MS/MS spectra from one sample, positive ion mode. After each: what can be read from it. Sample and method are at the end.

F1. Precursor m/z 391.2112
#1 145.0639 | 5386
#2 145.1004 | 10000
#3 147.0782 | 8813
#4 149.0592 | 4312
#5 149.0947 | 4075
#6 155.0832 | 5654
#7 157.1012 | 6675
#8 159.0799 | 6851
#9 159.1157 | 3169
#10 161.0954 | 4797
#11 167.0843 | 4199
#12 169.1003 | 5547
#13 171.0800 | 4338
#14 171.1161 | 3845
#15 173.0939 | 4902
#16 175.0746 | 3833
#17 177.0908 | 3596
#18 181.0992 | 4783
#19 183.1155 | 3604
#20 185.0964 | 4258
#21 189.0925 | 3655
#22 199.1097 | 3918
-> Ion C22H31O6+, likely [M+H]+ of C22H30O6; structure open. Confidence 0.79. Elutes at 0.5 min.
Fragment ions: 183.1155 = C14H15+; 177.0908 = C11H13O2+; 175.0746 = C11H11O2+; 171.1161 = C13H15+; 171.0800 = C12H11O+; 169.1003 = C13H13+; 167.0843 = C13H11+; 161.0954 = C11H13O+; 159.1157 = C12H15+; 159.0799 = C11H11O+; 149.0947 = C10H13O+; 149.0592 = C9H9O2+; 145.0639 = C10H9O+

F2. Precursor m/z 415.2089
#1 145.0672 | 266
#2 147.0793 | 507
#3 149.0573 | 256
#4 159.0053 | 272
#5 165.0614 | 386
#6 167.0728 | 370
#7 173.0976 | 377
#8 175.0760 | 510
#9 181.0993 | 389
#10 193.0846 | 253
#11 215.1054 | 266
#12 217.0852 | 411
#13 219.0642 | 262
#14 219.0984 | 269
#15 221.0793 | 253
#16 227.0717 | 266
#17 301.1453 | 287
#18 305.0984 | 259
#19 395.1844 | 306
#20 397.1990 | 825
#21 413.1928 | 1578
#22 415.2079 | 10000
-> Tentative composition C22H32NaO6+. Elutes at 0.5 min.

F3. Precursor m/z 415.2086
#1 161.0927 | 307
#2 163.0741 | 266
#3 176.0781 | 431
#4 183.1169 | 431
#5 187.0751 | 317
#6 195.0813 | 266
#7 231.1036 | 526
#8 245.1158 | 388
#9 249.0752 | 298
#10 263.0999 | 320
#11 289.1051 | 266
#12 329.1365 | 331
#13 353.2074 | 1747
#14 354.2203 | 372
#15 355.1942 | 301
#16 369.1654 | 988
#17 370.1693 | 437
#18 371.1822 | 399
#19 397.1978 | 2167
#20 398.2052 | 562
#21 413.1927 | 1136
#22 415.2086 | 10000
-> Tentative composition C22H32NaO6+. Confidence 0.85. Elutes at 1.0 min.
Fragment ions: 415.2086 = C22H32NaO6+ (precursor); 398.2052 = C22H31NaO5+•; 397.1978 = C22H30NaO5+ (H2O lost); 369.1654 = C20H26NaO5+ (C2H6O lost); 353.2074 = C21H30NaO3+ (CH2O3 lost); 289.1051 = C16H17O5+; 249.0752 = C13H13O5+; 245.1158 = C15H17O3+; 187.0751 = C12H11O2+; 183.1169 = C14H15+; 163.0741 = C10H11O2+; 161.0927 = C9H14NaO+

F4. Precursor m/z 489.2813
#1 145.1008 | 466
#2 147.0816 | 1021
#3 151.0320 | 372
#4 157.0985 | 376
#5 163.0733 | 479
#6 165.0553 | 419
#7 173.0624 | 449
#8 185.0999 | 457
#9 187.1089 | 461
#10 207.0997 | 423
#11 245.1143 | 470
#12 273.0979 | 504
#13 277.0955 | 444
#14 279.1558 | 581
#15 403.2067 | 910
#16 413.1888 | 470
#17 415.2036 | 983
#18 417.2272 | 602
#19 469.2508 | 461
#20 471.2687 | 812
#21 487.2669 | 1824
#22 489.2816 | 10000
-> Losses from the precursor: H2O to 471.2687. No confident formula. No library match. Elutes at 1.1 min.

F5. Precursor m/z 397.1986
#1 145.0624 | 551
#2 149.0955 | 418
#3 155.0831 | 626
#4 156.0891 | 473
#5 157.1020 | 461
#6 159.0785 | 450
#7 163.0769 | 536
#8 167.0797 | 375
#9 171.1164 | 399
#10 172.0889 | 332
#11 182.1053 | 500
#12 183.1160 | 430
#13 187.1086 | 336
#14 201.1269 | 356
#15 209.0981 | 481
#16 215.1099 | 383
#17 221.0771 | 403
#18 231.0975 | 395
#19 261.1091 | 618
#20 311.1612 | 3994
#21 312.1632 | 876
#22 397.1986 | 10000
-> Small ions: 171.1164 C13H15+, 149.0955 C10H13O+. No confident formula. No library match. Elutes at 1.5 min.

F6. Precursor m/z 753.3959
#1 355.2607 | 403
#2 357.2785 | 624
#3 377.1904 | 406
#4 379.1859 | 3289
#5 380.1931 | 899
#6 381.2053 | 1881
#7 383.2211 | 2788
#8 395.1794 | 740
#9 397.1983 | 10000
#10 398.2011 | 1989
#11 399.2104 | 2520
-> Ranked ion formulas (unconfirmed): C41H57N2O11+ 0.17. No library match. Elutes at 1.8 min.

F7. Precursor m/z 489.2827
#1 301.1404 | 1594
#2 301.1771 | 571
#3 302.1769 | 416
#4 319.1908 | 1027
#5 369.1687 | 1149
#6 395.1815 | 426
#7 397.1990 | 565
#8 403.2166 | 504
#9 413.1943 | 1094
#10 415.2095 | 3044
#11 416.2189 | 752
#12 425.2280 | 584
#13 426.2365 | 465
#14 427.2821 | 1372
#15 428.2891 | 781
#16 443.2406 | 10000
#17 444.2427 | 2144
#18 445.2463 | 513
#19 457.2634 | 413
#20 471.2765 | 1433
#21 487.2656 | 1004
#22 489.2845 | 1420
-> Tentative composition C26H42NaO7+. Confidence 0.74. Elutes at 2.2 min.
Fragment ions: 489.2845 = C26H42NaO7+ (precursor); 443.2406 = C24H36NaO6+ (C2H6O lost); 427.2821 = C25H40NaO4+ (CH2O3 lost); 301.1404 = C16H22NaO4+

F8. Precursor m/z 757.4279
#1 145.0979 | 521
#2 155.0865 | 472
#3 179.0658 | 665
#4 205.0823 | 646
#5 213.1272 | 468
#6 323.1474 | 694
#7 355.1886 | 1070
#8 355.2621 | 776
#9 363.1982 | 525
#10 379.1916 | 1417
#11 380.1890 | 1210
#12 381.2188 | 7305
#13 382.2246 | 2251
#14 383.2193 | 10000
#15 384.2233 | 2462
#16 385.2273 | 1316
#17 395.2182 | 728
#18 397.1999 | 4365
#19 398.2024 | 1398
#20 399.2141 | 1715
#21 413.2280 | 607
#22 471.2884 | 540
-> Ranked ion formulas (unconfirmed): C41H61N2O11+ 0.10. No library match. Elutes at 2.3 min.

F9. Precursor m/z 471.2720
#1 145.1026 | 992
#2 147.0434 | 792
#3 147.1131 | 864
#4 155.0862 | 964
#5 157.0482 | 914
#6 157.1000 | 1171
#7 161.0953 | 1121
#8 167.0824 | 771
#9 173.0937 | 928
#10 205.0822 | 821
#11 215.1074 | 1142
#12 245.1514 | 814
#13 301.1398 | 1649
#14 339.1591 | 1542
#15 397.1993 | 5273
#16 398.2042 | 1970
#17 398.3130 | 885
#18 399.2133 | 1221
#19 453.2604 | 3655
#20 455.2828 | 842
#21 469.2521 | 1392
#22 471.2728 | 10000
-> Losses from the precursor: H2O to 453.2604. No confident formula. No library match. Elutes at 2.6 min.

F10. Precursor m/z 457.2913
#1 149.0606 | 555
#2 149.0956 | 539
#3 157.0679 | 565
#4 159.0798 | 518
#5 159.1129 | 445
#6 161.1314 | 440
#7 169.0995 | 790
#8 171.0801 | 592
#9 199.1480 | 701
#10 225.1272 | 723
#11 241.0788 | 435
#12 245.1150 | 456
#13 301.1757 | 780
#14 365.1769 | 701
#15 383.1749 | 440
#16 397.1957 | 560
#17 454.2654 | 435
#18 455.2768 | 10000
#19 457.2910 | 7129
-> Small ions: 149.0956 C10H13O+. Ranked ion formulas (unconfirmed): C21H46O8P+ 0.11. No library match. Elutes at 2.7 min.

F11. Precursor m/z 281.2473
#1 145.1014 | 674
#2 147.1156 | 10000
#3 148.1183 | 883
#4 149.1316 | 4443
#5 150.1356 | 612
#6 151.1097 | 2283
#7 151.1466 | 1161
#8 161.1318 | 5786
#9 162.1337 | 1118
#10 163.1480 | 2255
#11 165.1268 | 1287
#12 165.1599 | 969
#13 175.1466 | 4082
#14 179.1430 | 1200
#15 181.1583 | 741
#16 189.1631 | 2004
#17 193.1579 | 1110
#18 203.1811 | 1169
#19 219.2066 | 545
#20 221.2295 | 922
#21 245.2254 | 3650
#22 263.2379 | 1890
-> Losses from the precursor: 2 H2O to 245.2254. Ranked ion formulas (unconfirmed): C18H33O2+ 0.84. If C18H33O2+: assigned ions: 245.2254 C18H29+, 193.1579 C13H21O+, 181.1583 C12H21O+, 179.1430 C12H19O+, 165.1268 C11H17O+, 163.1480 C12H19+, 151.1466 C11H19+, 149.1316 C11H17+, 147.1156 C11H15+. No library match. Elutes at 2.8 min.

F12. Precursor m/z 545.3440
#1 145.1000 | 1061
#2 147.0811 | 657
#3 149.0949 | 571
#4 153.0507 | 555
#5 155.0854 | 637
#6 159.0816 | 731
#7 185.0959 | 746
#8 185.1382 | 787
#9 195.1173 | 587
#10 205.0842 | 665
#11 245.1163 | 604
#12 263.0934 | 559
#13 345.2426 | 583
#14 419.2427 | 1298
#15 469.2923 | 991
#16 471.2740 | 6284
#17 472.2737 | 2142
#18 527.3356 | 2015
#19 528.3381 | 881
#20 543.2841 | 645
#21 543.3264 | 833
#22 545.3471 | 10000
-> Small ions: 155.0854 C12H11+. No confident formula. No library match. Elutes at 3.4 min.

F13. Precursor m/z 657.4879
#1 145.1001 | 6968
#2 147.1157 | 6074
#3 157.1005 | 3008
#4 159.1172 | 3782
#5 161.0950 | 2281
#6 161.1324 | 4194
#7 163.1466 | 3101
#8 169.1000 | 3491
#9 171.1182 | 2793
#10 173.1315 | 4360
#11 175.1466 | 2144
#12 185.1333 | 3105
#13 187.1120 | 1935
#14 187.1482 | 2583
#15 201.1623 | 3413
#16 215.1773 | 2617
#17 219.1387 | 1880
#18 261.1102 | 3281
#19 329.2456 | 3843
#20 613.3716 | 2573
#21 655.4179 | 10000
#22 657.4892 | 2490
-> Tentative composition C44H65O4+. This scan alone may not settle the call. Confidence 0.84. Elutes at 4.2 min.
Fragment ions: 657.4892 = C44H65O4+ (precursor); 329.2456 = C22H33O2+; 261.1102 = C15H17O4+; 201.1623 = C15H21+; 187.1482 = C14H19+; 175.1466 = C13H19+; 173.1315 = C13H17+; 169.1000 = C13H13+; 163.1466 = C12H19+; 161.1324 = C12H17+; 161.0950 = C11H13O+; 147.1157 = C11H15+

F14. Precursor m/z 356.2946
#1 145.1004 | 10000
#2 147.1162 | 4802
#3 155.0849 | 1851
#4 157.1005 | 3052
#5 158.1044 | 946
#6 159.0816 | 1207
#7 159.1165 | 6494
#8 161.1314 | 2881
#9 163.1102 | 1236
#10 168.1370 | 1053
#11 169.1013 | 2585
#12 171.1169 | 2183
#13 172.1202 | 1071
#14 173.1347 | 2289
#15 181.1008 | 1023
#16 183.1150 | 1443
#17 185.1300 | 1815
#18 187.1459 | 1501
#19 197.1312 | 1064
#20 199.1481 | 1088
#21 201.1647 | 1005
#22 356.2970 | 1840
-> Tentative composition C24H38NO+. Confidence 0.77. Elutes at 4.5 min.
Fragment ions: 356.2970 = C24H38NO+ (precursor); 199.1481 = C15H19+; 197.1312 = C15H17+; 181.1008 = C14H13+; 171.1169 = C13H15+; 169.1013 = C13H13+; 168.1370 = C10H18NO+; 163.1102 = C11H15O+; 161.1314 = C12H17+; 159.1165 = C12H15+; 155.0849 = C12H11+; 147.1162 = C11H15+

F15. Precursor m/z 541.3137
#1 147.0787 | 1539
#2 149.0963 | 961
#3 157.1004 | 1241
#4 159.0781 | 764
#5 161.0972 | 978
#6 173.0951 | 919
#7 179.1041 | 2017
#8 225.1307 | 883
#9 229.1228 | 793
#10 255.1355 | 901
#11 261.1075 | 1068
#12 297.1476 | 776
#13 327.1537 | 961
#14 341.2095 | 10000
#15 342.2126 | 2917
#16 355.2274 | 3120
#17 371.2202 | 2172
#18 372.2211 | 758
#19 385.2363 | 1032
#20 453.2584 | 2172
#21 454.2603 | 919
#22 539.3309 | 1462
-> Tentative composition C30H46NaO7+. Confidence 0.82. Elutes at 4.5 min.
Fragment ions: 453.2584 = C26H38NaO5+ (C4H8O2 lost); 385.2363 = C24H33O4+; 371.2202 = C23H31O4+; 341.2095 = C22H29O3+; 297.1476 = C19H21O3+; 261.1075 = C13H18NaO4+; 255.1355 = C15H20NaO2+; 179.1041 = C9H16NaO2+; 173.0951 = C12H13O+; 159.0781 = C9H12NaO+; 149.0963 = C10H13O+

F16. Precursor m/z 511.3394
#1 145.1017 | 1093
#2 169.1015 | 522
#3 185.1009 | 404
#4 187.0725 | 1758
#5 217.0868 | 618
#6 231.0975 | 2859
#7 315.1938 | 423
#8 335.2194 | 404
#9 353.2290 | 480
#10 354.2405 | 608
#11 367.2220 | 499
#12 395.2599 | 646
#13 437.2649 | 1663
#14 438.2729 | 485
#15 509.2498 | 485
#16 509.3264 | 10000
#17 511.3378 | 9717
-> Tentative composition C30H48NaO5+. Elutes at 4.6 min.

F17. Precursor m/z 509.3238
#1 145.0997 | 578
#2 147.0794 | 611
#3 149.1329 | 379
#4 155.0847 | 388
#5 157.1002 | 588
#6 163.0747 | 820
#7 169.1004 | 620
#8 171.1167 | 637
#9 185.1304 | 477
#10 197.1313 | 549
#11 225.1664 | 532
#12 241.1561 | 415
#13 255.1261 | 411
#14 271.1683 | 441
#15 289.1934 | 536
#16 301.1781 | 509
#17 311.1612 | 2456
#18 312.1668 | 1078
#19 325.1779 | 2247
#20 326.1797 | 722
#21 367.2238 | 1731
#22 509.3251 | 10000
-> Small ions: 171.1167 C13H15+, 169.1004 C13H13+, 155.0847 C12H11+. No confident formula. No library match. Elutes at 4.7 min.

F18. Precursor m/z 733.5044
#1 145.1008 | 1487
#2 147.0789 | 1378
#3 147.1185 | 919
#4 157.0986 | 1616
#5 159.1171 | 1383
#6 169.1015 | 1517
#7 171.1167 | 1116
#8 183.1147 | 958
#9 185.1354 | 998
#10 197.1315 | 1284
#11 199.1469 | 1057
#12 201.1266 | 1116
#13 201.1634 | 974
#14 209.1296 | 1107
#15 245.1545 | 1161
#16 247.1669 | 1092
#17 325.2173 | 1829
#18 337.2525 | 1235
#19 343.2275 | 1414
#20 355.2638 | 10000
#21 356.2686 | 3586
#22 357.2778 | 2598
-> Tentative composition C46H69O7+. Elutes at 4.8 min.

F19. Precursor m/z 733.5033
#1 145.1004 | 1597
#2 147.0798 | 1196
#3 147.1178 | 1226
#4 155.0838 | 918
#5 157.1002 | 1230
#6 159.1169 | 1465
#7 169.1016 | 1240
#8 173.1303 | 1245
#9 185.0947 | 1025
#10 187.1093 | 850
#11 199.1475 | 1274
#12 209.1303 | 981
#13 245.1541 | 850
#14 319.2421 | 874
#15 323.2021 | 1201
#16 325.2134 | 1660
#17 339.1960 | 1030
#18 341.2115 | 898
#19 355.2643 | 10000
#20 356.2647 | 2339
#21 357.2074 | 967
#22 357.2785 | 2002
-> Small ions: 159.1169 C12H15+. No confident formula. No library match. Elutes at 4.9 min.

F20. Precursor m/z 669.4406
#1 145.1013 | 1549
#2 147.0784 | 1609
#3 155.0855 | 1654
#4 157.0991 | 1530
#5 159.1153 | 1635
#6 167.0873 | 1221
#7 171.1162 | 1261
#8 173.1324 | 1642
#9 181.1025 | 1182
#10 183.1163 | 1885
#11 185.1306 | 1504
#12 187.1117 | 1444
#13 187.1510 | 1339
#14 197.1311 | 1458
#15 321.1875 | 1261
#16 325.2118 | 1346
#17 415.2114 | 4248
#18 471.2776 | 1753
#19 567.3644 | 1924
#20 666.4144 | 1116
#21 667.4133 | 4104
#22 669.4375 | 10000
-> Small ions: 173.1324 C13H17+, 171.1162 C13H15+, 155.0855 C12H11+. No confident formula. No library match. Elutes at 5.2 min.

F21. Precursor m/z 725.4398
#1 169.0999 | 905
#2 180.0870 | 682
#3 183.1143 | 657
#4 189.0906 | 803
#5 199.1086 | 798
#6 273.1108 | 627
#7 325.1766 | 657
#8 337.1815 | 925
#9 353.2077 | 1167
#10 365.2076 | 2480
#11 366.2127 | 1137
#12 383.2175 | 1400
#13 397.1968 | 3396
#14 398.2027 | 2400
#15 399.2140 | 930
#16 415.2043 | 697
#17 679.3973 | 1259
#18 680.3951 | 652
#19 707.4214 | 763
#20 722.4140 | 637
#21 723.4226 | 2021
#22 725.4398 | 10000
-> Small ions: 169.0999 C13H13+. No confident formula. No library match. Elutes at 5.2 min.

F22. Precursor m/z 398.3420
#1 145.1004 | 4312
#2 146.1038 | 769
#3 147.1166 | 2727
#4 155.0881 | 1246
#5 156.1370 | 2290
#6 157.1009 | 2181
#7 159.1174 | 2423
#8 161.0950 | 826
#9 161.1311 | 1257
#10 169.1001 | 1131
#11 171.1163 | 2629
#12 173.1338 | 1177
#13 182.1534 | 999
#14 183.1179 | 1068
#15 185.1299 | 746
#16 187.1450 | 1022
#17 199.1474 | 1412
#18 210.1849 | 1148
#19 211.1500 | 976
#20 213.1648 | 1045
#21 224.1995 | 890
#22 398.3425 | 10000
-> Ranked ion formulas (unconfirmed): C27H44NO+ 0.78. Top candidate: [M+H]+ of C27H43NO. If C27H44NO+: main product ions: 224.1995 C14H26NO+, 210.1849 C13H24NO+, 199.1474 C15H19+, 182.1534 C11H20NO+, 171.1163 C13H15+, 169.1001 C13H13+, 161.1311 C12H17+, 161.0950 C11H13O+, 156.1370 C9H18NO+, 147.1166 C11H15+. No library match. Elutes at 5.3 min.

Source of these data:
Instrument: maXis
Preparation in this study: Chemically synthesized acyl ester mixtures; LC-MS/MS on Bruker maXis HD Q-ToF, Kinetex polar C18 column, water/acetonitrile with 0.1% formic acid gradient, positive mode.
Run details: run type: standard; method: LC-MS/MS, maXis Q-ToF, positive mode; material: synthetic acyl ester mixture with fatty acid C22:6
Project: Synthetic mixtures of acyl esters
Accession: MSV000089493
